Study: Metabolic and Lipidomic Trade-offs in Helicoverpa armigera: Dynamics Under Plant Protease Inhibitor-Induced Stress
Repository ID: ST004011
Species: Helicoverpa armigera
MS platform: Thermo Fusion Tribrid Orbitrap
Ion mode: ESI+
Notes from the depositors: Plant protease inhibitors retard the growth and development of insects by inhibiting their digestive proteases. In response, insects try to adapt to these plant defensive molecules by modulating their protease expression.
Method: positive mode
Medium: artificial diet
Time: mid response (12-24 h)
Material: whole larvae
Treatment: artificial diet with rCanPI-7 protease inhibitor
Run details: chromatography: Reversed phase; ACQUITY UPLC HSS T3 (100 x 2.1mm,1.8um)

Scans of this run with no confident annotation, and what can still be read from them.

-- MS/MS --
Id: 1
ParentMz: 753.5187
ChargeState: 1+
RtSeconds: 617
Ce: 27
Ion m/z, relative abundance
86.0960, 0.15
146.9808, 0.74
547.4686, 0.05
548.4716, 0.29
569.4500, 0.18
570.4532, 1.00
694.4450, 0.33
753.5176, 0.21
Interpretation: Probably PC 32:2, C40H76NO8P, as [M+Na]+. The selected precursor is its M+1 isotope peak.

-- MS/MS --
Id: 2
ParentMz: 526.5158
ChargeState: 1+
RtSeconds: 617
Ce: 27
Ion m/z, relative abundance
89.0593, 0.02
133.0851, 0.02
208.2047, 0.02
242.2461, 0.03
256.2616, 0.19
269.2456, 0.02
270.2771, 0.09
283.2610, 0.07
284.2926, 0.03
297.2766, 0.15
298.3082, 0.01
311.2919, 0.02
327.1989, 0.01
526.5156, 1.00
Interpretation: Ion formula probably C33H68NO3+.
Fragment ions: 208.2047 C14H26N+; 242.2461 C15H32NO+; 256.2616 C16H34NO+; 269.2456 C17H33O2+; 270.2771 C17H36NO+; 283.2610 C18H35O2+; 284.2926 C18H38NO+; 297.2766 C19H37O2+; 298.3082 C19H40NO+; 311.2919 C20H39O2+; 526.5156 precursor

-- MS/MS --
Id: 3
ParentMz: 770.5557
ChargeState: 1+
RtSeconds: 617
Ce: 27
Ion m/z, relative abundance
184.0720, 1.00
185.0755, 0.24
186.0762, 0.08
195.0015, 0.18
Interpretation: A weak lead: PC 34:5, C42H74NO8P, [M+NH4]+. The selected precursor is its M+1 isotope peak.

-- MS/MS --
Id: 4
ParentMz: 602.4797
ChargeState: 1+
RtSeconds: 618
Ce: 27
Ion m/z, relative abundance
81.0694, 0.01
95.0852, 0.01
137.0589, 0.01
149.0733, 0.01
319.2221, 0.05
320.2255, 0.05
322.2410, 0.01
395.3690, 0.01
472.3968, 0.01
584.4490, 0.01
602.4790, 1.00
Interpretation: Ion formula probably C36H66NaO5+. The selected precursor is its M+1 isotope peak.

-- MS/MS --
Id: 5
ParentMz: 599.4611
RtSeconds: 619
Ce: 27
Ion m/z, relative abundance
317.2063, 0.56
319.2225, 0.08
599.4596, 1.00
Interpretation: Ion formula probably C36H64NaO5+. Another ion of the same compound would help confirm this.
Fragment ions: 317.2063 C18H30NaO3+; 599.4596 precursor

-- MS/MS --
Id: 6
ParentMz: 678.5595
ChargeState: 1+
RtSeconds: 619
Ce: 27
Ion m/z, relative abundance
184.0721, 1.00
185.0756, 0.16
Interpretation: Probably SM 32:0;O2, C37H77N2O6P, as [M+H]+. The selected precursor is its M+1 isotope peak.

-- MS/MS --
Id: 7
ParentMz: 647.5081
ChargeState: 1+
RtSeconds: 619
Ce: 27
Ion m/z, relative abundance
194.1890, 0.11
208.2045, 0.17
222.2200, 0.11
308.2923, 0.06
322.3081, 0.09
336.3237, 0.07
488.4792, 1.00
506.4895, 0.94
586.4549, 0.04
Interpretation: A weak lead: PE-Cer 33:1;O2, C35H71N2O6P, [M+H]+. This scan alone may not settle the call.
Fragment ions: 194.1890 C13H24N+; 208.2045 C14H26N+; 222.2200 C15H28N+; 308.2923 C20H38NO+; 322.3081 C21H40NO+; 336.3237 C22H42NO+; 488.4792 C33H62NO+; 506.4895 C33H64NO2+; 586.4549 C33H65NO5P+

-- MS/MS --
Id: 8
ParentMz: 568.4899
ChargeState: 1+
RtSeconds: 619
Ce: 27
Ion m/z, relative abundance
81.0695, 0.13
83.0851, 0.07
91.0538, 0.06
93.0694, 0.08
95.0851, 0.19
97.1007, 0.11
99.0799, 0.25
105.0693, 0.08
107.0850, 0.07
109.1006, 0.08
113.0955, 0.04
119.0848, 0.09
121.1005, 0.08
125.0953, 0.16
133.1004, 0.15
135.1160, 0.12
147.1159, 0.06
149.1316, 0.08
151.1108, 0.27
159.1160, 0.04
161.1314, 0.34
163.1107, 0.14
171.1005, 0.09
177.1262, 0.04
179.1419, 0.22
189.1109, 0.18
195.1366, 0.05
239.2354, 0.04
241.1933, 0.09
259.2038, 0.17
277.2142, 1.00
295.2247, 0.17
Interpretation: Ion formula probably C34H66NO5+.
Fragment ions: 81.0695 C6H9+; 83.0851 C6H11+; 91.0538 C7H7+; 93.0694 C7H9+; 95.0851 C7H11+; 97.1007 C7H13+; 99.0799 C6H11O+; 105.0693 C8H9+; 107.0850 C8H11+; 109.1006 C8H13+; 113.0955 C7H13O+; 119.0848 C9H11+; 121.1005 C9H13+; 125.0953 C8H13O+; 133.1004 C10H13+; 135.1160 C10H15+; 147.1159 C11H15+; 149.1316 C11H17+; 151.1108 C10H15O+; 159.1160 C12H15+; 161.1314 C12H17+; 163.1107 C11H15O+; 171.1005 C9H15O3+; 177.1262 C12H17O+; 179.1419 C12H19O+; 189.1109 C9H17O4+; 195.1366 C12H19O2+; 239.2354 C16H31O+; 241.1933 C18H25+; 259.2038 C18H27O+; 277.2142 C18H29O2+; 295.2247 C18H31O3+
